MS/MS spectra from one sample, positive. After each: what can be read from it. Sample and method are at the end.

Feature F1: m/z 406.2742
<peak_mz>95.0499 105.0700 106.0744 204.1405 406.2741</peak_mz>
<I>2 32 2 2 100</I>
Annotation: Low-mass fragments fit 105.0700 C8H9+, 95.0499 C6H7O+. No confident formula. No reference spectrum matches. Retention 274 s.

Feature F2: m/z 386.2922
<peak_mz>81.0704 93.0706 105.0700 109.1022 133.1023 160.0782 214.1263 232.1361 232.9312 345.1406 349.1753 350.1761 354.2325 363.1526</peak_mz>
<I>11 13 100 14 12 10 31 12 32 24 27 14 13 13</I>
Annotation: Tentative composition C21H40NO5+. A better scan would help confirm this. Much of the strong signal is not assigned to this ion. Retention 270 s.

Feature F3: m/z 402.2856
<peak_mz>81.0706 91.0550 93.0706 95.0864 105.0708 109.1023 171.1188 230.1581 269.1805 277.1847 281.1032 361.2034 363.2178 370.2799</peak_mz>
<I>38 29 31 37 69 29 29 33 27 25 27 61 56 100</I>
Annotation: Tentative composition C21H40NO6+. Another ion of the same compound would help confirm this. Retention 279 s.

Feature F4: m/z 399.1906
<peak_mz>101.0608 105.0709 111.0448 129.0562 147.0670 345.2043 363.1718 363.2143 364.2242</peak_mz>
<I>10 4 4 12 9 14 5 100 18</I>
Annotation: Ion C19H33ClNaO5+, likely [M+Na]+ of C19H33ClO5; structure open. Estimated probability 0.81. Retention 278 s.
Peak formulas, by exact mass: m/z 105.0709 C8H9+; m/z 111.0448 C6H7O2+; m/z 363.2143 C19H32NaO5+ (HCl lost)
Possible structures for C19H33ClO5 [M+Na]+ (probability): 0.07 O=C(O)CCCCCCC1C(O)CC(O)C1C(O)=CCCCCCCl; 0.04 O=C(O)CCCCCCC1C(O)CC(O)C1C=CC(O)CCCCCl; 0.89 none of these

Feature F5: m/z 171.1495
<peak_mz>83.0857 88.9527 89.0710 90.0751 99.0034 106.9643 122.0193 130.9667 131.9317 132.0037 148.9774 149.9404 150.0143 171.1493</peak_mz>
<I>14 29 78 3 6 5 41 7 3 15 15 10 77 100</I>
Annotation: Tentative composition C9H19N2O+. This spectrum alone may not be enough to confirm it. Retention 269 s.

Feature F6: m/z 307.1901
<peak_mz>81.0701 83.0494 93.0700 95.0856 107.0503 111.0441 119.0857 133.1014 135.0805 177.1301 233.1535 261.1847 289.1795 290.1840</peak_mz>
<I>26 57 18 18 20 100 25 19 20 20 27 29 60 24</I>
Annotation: Tentatively the lipid FA 18:5;O2 (C18H26O4, [M+H]+). Estimated probability 0.50. Retention 279 s.
Peak formulas, by exact mass: m/z 81.0701 C6H9+; m/z 83.0494 C5H7O+; m/z 93.0700 C7H9+; m/z 95.0856 C7H11+; m/z 111.0441 C6H7O2+; m/z 119.0857 C9H11+; m/z 133.1014 C10H13+; m/z 135.0805 C9H11O+; m/z 233.1535 C15H21O2+ (C3H6O2 lost); m/z 261.1847 C17H25O2+ (CH2O2 lost); m/z 289.1795 C18H25O3+ (H2O lost)

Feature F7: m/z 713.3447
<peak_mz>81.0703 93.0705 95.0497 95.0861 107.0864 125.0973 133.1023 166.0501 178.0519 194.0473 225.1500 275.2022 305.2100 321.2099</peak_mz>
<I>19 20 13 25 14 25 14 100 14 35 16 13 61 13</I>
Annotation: Low-mass fragments fit 95.0861 C7H11+, 95.0497 C6H7O+, 93.0705 C7H9+, 81.0703 C6H9+. No confident formula. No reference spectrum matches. Retention 271 s.

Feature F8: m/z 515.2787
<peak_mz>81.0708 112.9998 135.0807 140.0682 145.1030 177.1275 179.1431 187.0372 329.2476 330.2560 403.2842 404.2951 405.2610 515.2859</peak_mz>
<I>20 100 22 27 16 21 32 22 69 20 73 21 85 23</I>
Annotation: Low-mass fragments fit 135.0807 C9H11O+. No confident formula. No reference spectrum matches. Retention 277 s.

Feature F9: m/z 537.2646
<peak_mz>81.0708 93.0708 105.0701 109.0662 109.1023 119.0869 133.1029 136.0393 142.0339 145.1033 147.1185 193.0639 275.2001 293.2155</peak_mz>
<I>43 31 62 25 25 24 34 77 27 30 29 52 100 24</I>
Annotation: Low-mass fragments fit 105.0701 C8H9+. No confident formula. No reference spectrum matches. Retention 277 s.

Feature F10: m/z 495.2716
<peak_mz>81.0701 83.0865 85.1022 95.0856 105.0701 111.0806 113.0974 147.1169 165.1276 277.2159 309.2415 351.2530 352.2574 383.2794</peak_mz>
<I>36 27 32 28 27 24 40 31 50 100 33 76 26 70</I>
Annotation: Low-mass fragments fit 165.1276 C11H17O+, 147.1169 C11H15+, 111.0806 C7H11O+, 105.0701 C8H9+, 95.0856 C7H11+, 81.0701 C6H9+. Candidate ion formulas, none certain: C25H39N2O8+ (81% of fragment height). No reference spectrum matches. Retention 276 s.

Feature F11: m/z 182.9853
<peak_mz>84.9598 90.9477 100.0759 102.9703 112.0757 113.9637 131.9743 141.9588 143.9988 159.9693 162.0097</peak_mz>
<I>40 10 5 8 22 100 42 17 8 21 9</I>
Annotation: Likely inorganic or metal-containing ion. Estimated probability 0.80. Retention 271 s.

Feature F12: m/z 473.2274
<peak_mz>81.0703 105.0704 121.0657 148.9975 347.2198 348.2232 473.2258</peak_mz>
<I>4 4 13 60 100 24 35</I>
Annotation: Tentative composition C21H39NaO8P+. Estimated probability 0.51. Retention 271 s.
Peak formulas, by exact mass: m/z 81.0703 C6H9+; m/z 105.0704 C8H9+; m/z 121.0657 C8H9O+; m/z 148.9975 C2H7NaO4P+; m/z 347.2198 C19H32NaO4+; m/z 473.2258 C21H39NaO8P+ (precursor)
Possible structures for C21H39O8P [M+Na]+ (probability): 0.10 CCC=CCCCCCCCC(=O)OC(COC(=O)CCC)COP(=O)(O)OCC; 0.90 none of these

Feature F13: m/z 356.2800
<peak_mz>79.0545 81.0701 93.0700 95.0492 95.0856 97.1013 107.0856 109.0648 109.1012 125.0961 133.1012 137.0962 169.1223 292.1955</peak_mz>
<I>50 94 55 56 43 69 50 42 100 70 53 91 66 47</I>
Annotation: Ion C20H38NO4+, likely [M+NH4]+ of C20H34O4; structure open. A better scan would help confirm this. Estimated probability 0.76. Retention 278 s.
Peak formulas, by exact mass: m/z 79.0545 C6H7+; m/z 81.0701 C6H9+; m/z 93.0700 C7H9+; m/z 95.0492 C6H7O+; m/z 95.0856 C7H11+; m/z 97.1013 C7H13+; m/z 107.0856 C8H11+; m/z 109.0648 C7H9O+; m/z 109.1012 C8H13+; m/z 125.0961 C8H13O+; m/z 133.1012 C10H13+; m/z 137.0962 C9H13O+; m/z 169.1223 C10H17O2+

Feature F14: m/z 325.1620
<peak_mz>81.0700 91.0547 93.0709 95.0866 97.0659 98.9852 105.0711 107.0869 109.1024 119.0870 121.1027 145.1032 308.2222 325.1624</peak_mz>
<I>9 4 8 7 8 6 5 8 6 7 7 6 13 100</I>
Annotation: Tentative composition C15H26NaO6+. Another ion of the same compound would help confirm this. Retention 274 s.

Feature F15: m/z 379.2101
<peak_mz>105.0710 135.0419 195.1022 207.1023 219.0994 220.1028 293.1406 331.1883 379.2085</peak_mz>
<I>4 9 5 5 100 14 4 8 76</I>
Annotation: Tentative composition C19H32NaO6+. Another ion of the same compound would help confirm this. Estimated probability 0.82. Retention 279 s.
Peak formulas, by exact mass: m/z 135.0419 C6H8NaO2+; m/z 195.1022 C11H15O3+; m/z 207.1023 C12H15O3+; m/z 219.0994 C11H16NaO3+; m/z 331.1883 C18H28NaO4+ (CH4O2 lost); m/z 379.2085 C19H32NaO6+ (precursor)

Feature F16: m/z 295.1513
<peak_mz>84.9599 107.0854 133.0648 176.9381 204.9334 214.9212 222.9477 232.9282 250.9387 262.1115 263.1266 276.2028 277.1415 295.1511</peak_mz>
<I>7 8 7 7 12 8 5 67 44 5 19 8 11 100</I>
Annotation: Ion C14H24NaO5+, likely [M+Na]+ of C14H24O5; structure open. Retention 267 s.

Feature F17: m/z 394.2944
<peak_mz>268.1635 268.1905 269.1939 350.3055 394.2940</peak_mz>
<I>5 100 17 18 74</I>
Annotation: Tentative composition C23H40NO4+. A better scan would help confirm this. Estimated probability 0.77. Retention 273 s.
Peak formulas, by exact mass: m/z 268.1905 C15H26NO3+; m/z 350.3055 C22H40NO2+ (CO2 lost); m/z 394.2940 C23H40NO4+ (precursor)

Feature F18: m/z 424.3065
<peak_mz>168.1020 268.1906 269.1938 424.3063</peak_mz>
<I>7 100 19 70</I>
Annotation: Tentative composition C24H42NO5+. Another ion of the same compound would help confirm this. Estimated probability 0.52. Retention 272 s.
Peak formulas, by exact mass: m/z 168.1020 C9H14NO2+; m/z 268.1906 C15H26NO3+; m/z 424.3063 C24H42NO5+ (precursor)

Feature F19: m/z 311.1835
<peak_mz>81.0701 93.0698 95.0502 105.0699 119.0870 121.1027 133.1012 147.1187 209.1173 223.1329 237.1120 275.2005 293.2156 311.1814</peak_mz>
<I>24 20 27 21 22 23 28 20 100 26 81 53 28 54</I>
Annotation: Low-mass fragments fit 133.1012 C10H13+, 105.0699 C8H9+, 93.0698 C7H9+, 81.0701 C6H9+. No confident formula. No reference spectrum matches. Retention 275 s.

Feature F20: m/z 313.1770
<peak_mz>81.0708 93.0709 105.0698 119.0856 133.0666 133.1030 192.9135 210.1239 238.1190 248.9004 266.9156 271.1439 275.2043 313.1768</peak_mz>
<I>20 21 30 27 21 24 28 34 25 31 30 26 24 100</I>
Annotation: The ion is C18H26NaO3+. Another ion of the same compound would help confirm this. Much of the strong signal is not assigned to this ion. Retention 273 s.

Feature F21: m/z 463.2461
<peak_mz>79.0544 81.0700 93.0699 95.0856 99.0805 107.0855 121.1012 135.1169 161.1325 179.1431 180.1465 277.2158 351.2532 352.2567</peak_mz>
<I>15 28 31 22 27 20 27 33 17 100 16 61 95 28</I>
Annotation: Low-mass fragments fit 161.1325 C12H17+, 135.1169 C10H15+, 107.0855 C8H11+, 99.0805 C6H11O+, 95.0856 C7H11+, 93.0699 C7H9+, 81.0700 C6H9+, 79.0544 C6H7+. No confident formula. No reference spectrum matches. Retention 274 s.

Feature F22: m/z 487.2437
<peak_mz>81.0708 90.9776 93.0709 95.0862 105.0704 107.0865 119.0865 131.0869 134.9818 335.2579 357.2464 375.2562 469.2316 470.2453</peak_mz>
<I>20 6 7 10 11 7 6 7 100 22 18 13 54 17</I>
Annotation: Tentative composition C22H41NaO8P+. Estimated probability 0.59. Retention 270 s.
Peak formulas, by exact mass: m/z 81.0708 C6H9+; m/z 95.0862 C7H11+; m/z 105.0704 C8H9+; m/z 107.0865 C8H11+; m/z 119.0865 C9H11+; m/z 134.9818 CH5NaO4P+; m/z 335.2579 C21H35O3+; m/z 469.2316 C22H39NaO7P+ (H2O lost)

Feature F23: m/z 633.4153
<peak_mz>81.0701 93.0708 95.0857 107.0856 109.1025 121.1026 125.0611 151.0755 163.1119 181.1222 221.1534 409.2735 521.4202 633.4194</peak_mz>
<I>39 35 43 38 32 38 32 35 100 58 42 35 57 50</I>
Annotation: Low-mass fragments fit 163.1119 C11H15O+, 107.0856 C8H11+, 95.0857 C7H11+, 81.0701 C6H9+. No confident formula. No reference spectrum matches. Retention 276 s.

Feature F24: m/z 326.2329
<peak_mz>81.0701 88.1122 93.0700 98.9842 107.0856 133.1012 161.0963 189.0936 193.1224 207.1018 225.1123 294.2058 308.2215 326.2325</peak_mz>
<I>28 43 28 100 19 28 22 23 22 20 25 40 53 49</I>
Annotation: Ion C18H32NO4+, likely [M+H]+ of C18H31NO4; structure open. Estimated probability 0.81. Retention 279 s.
Peak formulas, by exact mass: m/z 81.0701 C6H9+; m/z 88.1122 C5H14N+; m/z 93.0700 C7H9+; m/z 107.0856 C8H11+; m/z 133.1012 C10H13+; m/z 161.0963 C11H13O+; m/z 193.1224 C12H17O2+; m/z 225.1123 C12H17O4+; m/z 294.2058 C17H28NO3+ (CH4O lost); m/z 308.2215 C18H30NO3+ (H2O lost); m/z 326.2325 C18H32NO4+ (precursor)

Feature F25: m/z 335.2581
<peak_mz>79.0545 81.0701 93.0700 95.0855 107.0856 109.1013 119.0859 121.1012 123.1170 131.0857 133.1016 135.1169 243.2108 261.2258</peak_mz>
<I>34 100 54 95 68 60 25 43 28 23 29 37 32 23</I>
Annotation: Candidate ion formulas, none certain: C21H35O3+ (81% of fragment height). If C21H35O3+: main product ions: 243.2108 C18H27+, 135.1169 C10H15+, 133.1016 C10H13+, 131.0857 C10H11+, 123.1170 C9H15+, 119.0859 C9H11+, 109.1013 C8H13+, 107.0856 C8H11+, 95.0855 C7H11+, 93.0700 C7H9+, 81.0701 C6H9+, 79.0545 C6H7+. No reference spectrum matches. Retention 269 s.

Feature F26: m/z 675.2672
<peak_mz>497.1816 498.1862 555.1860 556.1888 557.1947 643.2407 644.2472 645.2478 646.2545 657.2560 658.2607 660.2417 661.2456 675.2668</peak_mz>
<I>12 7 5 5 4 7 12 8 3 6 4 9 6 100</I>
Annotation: Precursor loses H2O to 657.2560, CH4O to 643.2407. Candidate ion formulas, none certain: C32H40FN4O11+ (86% of fragment height); C35H39N4O10+ (91% of fragment height). Top candidate: [M+H]+ of C32H39FN4O11. If C32H40FN4O11+: fragments: 657.2560 C32H38FN4O10+, 643.2407 C31H36FN4O10+, 556.1888 C31H27FN3O6+. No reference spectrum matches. Retention 276 s.

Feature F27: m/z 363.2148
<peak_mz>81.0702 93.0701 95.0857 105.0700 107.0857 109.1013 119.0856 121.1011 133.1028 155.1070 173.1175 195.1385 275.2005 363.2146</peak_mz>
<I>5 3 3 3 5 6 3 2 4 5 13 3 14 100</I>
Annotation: Ion C19H32NaO5+, likely [M+Na]+ of C19H32O5; structure open. A better scan would help confirm this. Estimated probability 0.79. Retention 267 s.
Peak formulas, by exact mass: m/z 81.0702 C6H9+; m/z 93.0701 C7H9+; m/z 95.0857 C7H11+; m/z 105.0700 C8H9+; m/z 107.0857 C8H11+; m/z 109.1013 C8H13+; m/z 119.0856 C9H11+; m/z 155.1070 C9H15O2+; m/z 173.1175 C9H17O3+; m/z 195.1385 C12H19O2+; m/z 275.2005 C18H27O2+ (CH5NaO3 lost); m/z 363.2146 C19H32NaO5+ (precursor)

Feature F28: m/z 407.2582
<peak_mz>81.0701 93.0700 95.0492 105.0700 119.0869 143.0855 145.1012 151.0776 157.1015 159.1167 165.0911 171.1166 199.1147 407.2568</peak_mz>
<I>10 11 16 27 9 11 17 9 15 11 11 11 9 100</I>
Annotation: Tentative composition C27H35O3+. Retention 268 s.

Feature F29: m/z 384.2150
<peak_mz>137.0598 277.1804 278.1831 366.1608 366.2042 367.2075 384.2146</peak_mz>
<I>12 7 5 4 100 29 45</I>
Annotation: Ion C21H31NNaO4+, likely [M+Na]+ of C21H31NO4; structure open. A better scan would help confirm this. Estimated probability 0.73. Retention 278 s.
Peak formulas, by exact mass: m/z 137.0598 C8H9O2+; m/z 277.1804 C17H25O3+; m/z 366.2042 C21H29NNaO3+ (H2O lost); m/z 384.2146 C21H31NNaO4+ (precursor)

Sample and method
Organism or sample type: Zea mays
Instrument: Q-Exactive
Preparation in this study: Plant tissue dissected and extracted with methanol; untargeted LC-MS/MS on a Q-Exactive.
Material: corn plant tissue
Treatment: untreated control
Extract: methanol
Data set: Corn-Bacillus Interaction V
Accession: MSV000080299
